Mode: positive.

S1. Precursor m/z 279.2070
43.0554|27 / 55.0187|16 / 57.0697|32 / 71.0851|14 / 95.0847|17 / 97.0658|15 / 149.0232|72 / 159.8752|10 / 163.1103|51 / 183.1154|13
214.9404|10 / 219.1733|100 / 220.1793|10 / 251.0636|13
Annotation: Low-mass fragments fit 95.0847 C7H11+, 71.0851 C5H11+, 57.0697 C4H9+, 55.0187 C3H3O+. No formula scored well. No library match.

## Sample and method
Sample origin: Homo sapiens
MS platform: 6545 Q-TOF LC/MS
Title: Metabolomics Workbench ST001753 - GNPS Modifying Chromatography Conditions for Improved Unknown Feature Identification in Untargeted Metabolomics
